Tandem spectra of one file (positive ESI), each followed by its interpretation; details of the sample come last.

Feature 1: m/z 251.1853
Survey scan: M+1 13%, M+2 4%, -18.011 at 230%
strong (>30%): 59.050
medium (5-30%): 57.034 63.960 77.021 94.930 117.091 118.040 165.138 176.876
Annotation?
[M+H]+ of C12H26O5; best candidate, uncertain: Tetrapropylene glycol, CC(O)COC(C)COC(C)COC(C)CO. Class: Organooxygen compounds. Observed at 15.9 min. CE 35.
Possible structures for C12H26O5 [M+H]+ (probability): Tetrapropylene glycol, CC(O)COC(C)COC(C)COC(C)CO: 0.52; CC(O)COC(C)COCC(C)OCC(C)O: 0.06; 1-[2-[2-(2-hydroxypropoxy)propoxy]propoxy]propan-2-ol, CC(O)COCC(C)OCC(C)OCC(C)O: 0.05; CC(O)COCC(C)OC(C)COCC(C)O: 0.05; 3-[3-[3-(3-hydroxypropoxy)propoxy]propoxy]propan-1-ol, OCCCOCCCOCCCOCCCO: 0.05; none of these: 0.27
Peak formulas, by exact mass: 57.034 C3H5O+; 59.050 C3H7O+; 117.091 C6H13O2+

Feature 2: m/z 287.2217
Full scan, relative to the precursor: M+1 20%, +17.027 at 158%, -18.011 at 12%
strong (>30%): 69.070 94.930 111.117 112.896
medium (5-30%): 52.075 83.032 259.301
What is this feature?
Likely 2,2,4-Trimethyl-1,3-pentadienol diisobutyrate, CC(C)C(=O)OCC(C)(C)C(OC(=O)C(C)C)C(C)C (C16H30O4, [M+H]+). Much of the strong signal is not assigned to this ion. Observed at 15.9 min. CE 35.

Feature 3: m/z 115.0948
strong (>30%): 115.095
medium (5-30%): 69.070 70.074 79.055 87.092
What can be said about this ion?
The ion is C6H12NO+. The selected precursor is its M+1 isotope peak. The spectrum may be mixed. Observed at 15.9 min. CE 35.

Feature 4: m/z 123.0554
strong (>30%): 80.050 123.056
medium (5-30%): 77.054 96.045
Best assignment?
Ion C6H7N2O+, likely [M+H]+ of C6H6N2O; structure open. Observed at 15.9 min. CE 35.
Possible structures for C6H6N2O [M+H]+ (probability): Nicotinamide, NC(=O)c1cccnc1: 0.49; Isonicotinamide, NC(=O)c1ccncc1: 0.20; none of these: 0.31
Peak formulas, by exact mass: 80.050 C5H6N+ (loss of HNCO); 96.045 C5H6NO+ (loss of HCN); 123.056 C6H7N2O+ precursor

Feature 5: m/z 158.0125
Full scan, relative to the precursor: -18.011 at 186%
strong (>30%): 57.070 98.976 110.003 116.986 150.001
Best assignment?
Likely inorganic or metal-containing ion. This scan alone may not settle the call. Observed at 15.9 min. CE 35.

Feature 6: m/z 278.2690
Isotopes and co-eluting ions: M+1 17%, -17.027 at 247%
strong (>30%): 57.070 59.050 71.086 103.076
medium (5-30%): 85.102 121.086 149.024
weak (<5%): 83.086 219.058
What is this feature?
Tentatively 1-[2-(2-methoxyethoxy)ethoxy]decane, CCCCCCCCCCOCCOCCOC or a related isomer (C15H32O3, [M+NH4]+). Class: Organooxygen compounds. Observed at 15.9 min. CE 35.
Possible structures for C15H32O3 [M+NH4]+ (probability): 1-[2-(2-methoxyethoxy)ethoxy]decane, CCCCCCCCCCOCCOCCOC: 0.52; 2-(1-decoxypropan-2-yloxy)ethanol, CCCCCCCCCCOCC(C)OCCO: 0.04; none of these: 0.44
Peak formulas, by exact mass: 57.070 C4H9+; 59.050 C3H7O+; 71.086 C5H11+; 85.102 C6H13+; 103.076 C5H11O2+; 121.086 C5H13O3+

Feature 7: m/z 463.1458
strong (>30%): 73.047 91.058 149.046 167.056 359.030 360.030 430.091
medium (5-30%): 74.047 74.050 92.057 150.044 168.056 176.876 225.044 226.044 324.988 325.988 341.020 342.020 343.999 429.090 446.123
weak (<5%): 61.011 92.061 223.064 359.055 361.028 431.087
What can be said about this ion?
Likely siloxane background ion. Observed at 15.9 min. CE 35.

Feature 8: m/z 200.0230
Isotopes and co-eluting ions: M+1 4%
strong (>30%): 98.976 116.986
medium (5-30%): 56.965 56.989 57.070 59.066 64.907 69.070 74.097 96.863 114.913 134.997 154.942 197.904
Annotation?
Likely inorganic or metal-containing ion. Observed at 15.9 min. CE 35.

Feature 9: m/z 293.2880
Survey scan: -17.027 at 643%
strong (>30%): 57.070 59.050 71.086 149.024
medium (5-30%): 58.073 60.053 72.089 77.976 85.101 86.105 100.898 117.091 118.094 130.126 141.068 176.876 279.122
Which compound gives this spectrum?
Ion C16H38NO3+, likely [M+NH4]+ of C16H34O3; structure open. The selected precursor is its M+1 isotope peak. Observed at 15.9 min. CE 35.

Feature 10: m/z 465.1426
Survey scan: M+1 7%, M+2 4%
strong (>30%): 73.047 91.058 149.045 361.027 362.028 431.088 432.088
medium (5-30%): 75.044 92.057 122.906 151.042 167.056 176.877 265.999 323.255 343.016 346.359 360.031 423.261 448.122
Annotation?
Likely metal adduct ion. Observed at 15.9 min. CE 35.

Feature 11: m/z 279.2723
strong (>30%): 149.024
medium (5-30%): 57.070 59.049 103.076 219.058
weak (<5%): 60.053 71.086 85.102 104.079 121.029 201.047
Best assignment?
The ion is C15H36NO3+. The selected precursor is its M+1 isotope peak. The spectrum may be mixed. Observed at 15.9 min. CE 35.

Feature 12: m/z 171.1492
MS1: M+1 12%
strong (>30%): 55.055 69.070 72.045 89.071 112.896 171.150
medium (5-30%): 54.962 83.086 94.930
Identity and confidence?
[M+H]+ of C9H18N2O; best candidate, uncertain: 3-Cyclohexyl-1,1-dimethylurea, CN(C)C(=O)NC1CCCCC1. Observed at 15.9 min. CE 35.
Possible structures for C9H18N2O [M+H]+ (probability): 3-Cyclohexyl-1,1-dimethylurea, CN(C)C(=O)NC1CCCCC1: 0.60; N,N,4,4,6-pentamethyl-5,6-dihydro-1,3-oxazin-2-amine, CC1CC(C)(C)N=C(N(C)C)O1: 0.05; none of these: 0.35
Peak formulas, by exact mass: 55.055 C4H7+; 69.070 C5H9+; 72.045 C3H6NO+ (loss of C6H13N); 83.086 C6H11+ (loss of C3H8N2O); 89.071 C3H9N2O+ (loss of C6H10); 171.150 C9H19N2O+ precursor

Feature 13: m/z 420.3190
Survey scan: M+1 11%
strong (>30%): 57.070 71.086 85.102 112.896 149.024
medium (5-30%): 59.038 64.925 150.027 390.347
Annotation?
Tentatively Diisononyl phthalate, CC(C)CCCCCCOC(=O)c1ccccc1C(=O)OCCCCCCC(C)C or a related isomer (C26H42O4, [M+H]+). Class: Benzene and substituted derivatives. The selected precursor is its M+1 isotope peak. Observed at 15.9 min. CE 35.

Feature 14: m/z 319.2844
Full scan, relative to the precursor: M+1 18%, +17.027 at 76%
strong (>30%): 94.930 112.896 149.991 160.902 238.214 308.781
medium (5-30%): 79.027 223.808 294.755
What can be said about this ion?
Best ion formula, uncertain: C18H39O4+. This ion alone may not settle the call. Much of the strong signal is not assigned to this ion. Observed at 15.9 min. CE 35.

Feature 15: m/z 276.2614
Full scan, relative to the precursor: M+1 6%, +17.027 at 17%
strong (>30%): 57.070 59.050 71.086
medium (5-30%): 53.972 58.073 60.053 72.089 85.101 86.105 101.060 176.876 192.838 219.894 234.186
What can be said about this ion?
Ion C16H35O3+, likely [M+H]+ of C16H34O3; structure open. The selected precursor is its M+1 isotope peak. Observed at 15.9 min. CE 35.

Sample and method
Organism or sample type: Vibrio cholerae
Acquired on: Thermo Fusion Orbitrap
Study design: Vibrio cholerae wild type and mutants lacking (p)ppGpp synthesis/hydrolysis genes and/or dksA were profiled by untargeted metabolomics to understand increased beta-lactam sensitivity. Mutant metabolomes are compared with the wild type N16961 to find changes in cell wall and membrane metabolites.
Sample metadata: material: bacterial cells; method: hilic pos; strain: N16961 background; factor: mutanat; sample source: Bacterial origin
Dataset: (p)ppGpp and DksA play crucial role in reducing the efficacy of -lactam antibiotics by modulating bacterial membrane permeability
